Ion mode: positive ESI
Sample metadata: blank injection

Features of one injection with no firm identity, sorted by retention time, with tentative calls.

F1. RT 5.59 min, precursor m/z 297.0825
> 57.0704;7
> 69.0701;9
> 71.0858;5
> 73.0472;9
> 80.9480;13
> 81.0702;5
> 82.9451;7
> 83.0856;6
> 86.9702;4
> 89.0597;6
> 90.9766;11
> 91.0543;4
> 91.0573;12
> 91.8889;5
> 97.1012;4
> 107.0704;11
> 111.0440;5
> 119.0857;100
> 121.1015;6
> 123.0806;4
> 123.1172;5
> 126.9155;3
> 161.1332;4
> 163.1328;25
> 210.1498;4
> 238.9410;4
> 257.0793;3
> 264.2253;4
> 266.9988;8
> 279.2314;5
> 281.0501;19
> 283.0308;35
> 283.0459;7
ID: By mass alone: 107.0704 C4H11O3+, 89.0597 C4H9O2+, 83.0856 C6H11+, 81.0702 C6H9+, 71.0858 C5H11+, 69.0701 C5H9+, 57.0704 C4H9+.

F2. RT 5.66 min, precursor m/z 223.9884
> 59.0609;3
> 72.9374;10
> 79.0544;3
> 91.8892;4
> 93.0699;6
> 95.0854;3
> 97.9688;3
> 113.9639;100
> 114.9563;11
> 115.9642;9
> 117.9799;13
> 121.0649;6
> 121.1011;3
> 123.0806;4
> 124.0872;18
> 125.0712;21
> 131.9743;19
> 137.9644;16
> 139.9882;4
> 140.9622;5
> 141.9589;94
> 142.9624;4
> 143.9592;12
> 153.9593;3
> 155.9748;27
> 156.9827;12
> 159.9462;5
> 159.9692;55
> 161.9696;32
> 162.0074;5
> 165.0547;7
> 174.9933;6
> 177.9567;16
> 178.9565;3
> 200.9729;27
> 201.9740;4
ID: Likely inorganic or metal-containing ion.

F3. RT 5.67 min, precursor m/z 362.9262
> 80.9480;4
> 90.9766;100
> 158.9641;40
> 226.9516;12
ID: Probably not a sample metabolite as such: salt cluster ion, C5H5O10Na6+.

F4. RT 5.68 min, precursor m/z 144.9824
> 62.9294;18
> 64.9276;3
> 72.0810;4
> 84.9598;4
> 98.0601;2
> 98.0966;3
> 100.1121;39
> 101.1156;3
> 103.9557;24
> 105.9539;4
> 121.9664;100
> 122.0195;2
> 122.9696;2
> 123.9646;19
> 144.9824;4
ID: Likely inorganic or metal-containing ion.

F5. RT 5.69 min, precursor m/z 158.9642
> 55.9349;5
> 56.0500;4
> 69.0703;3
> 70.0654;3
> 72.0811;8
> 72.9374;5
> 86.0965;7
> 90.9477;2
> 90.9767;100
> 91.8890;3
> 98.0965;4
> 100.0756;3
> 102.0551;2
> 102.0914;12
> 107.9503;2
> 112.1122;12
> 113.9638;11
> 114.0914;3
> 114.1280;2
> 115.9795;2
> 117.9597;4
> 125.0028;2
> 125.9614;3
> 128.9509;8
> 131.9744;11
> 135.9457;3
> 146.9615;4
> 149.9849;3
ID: Likely inorganic or metal-containing ion. A better scan would help confirm this.

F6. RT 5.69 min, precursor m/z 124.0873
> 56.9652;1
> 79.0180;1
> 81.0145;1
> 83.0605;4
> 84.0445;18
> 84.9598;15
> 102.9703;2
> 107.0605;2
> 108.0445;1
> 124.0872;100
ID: Ion formula probably C6H10N3+. The call may need more than this one scan.

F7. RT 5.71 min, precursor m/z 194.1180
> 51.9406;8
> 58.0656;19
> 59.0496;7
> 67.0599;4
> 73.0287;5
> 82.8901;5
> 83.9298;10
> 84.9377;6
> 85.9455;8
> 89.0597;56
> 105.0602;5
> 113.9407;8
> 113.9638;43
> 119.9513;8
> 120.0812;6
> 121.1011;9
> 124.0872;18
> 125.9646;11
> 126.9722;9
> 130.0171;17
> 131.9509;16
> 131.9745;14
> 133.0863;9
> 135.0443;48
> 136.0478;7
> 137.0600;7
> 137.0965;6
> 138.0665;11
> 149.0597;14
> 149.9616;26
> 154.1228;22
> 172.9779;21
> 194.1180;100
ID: Ion formula C11H16NO2+; adduct and structure open. A better scan would help confirm this.

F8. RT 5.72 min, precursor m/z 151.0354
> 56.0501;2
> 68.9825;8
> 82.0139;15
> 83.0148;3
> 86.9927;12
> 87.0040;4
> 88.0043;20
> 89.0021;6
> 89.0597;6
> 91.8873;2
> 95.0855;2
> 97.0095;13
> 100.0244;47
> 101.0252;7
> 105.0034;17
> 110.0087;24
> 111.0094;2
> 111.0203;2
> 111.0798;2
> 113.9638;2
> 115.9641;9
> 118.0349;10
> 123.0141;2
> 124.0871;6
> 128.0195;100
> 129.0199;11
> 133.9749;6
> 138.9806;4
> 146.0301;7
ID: Probably not a sample metabolite as such: magnesium adduct ion, MgC5H7N2O2+. A better scan would help confirm this.

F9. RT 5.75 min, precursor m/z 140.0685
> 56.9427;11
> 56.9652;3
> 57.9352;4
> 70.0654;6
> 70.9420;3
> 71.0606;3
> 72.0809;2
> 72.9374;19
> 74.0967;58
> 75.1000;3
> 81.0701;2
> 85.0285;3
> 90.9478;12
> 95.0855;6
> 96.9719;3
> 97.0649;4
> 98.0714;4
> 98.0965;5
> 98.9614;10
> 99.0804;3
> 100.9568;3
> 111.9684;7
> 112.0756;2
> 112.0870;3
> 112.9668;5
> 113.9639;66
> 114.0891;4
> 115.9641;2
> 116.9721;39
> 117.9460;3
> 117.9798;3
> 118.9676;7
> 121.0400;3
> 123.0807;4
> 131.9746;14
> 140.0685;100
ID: By mass alone: 70.0654 C4H8N+.

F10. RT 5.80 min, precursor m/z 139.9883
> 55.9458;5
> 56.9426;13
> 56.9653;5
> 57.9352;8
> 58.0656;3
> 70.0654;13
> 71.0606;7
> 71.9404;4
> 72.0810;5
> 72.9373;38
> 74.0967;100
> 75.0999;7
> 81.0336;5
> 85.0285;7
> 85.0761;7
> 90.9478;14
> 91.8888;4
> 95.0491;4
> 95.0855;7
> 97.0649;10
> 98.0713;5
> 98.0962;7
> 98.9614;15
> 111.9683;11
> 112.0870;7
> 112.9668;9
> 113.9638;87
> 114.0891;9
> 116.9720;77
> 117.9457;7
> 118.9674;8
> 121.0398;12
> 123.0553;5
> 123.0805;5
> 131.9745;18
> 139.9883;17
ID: Likely inorganic or metal-containing ion. A better scan would help confirm this.

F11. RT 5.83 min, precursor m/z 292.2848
> 57.0703;100 <C4H9+>
> 58.0738;5
> 71.0858;78 <C5H11+>
> 75.9840;5
> 80.9479;9
> 83.0856;5 <C6H11+>
> 85.1013;60 <C6H13+>
> 89.0597;42
> 90.9766;10
> 99.1168;7 <C7H15+>
> 101.0598;7 <C5H9O2+>
> 107.0704;64 <C4H11O3+>
> 157.0497;5
> 167.9948;6
> 235.0938;6
> 240.9674;5
> 275.2581;24 <C16H35O3+ loss of NH3>
> 276.2617;8
ID: Likely 2-(2-dodecoxyethoxy)ethanol, CCCCCCCCCCCCOCCOCCO or a close isomer (C16H34O3, [M+NH4]+). Class: Organooxygen compounds.
Possible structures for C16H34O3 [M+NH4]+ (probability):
  0.74 2-(2-dodecoxyethoxy)ethanol, CCCCCCCCCCCCOCCOCCO
  0.03 2-[2-(10-methylundecoxy)ethoxy]ethanol, CC(C)CCCCCCCCCOCCOCCO
  0.23 other

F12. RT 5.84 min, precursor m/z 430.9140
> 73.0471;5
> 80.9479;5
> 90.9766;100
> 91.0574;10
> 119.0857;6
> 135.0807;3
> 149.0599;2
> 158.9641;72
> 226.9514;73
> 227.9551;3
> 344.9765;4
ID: Probably not a sample metabolite as such: salt cluster ion, C6H6O12Na7+.

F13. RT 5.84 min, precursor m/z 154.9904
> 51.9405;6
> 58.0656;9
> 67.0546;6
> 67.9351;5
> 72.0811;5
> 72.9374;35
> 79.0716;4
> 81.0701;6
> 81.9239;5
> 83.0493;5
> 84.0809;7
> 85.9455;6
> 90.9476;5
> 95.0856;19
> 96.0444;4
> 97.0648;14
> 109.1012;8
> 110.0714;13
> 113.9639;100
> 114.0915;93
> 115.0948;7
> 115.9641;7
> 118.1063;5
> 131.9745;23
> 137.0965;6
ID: Probably not a sample metabolite as such: iron adduct ion, FeC4H7N2O+.

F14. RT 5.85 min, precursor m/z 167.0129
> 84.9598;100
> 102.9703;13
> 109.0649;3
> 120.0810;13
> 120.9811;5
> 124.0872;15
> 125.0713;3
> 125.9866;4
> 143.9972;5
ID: Probably not a sample metabolite as such: calcium adduct ion, CaC5H7N2O2+.

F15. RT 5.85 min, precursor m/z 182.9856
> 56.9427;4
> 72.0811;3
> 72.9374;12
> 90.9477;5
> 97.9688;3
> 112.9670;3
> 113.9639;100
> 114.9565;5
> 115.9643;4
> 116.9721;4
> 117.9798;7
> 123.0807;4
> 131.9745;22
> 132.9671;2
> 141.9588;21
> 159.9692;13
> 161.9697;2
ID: Likely inorganic or metal-containing ion.

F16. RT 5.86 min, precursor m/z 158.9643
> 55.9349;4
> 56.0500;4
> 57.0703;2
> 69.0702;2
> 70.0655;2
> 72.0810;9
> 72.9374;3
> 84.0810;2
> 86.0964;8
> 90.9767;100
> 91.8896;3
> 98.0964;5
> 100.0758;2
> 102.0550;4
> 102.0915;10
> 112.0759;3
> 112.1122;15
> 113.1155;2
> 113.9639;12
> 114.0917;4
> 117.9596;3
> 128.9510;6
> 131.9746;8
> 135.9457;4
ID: Likely inorganic or metal-containing ion. A better scan would help confirm this.
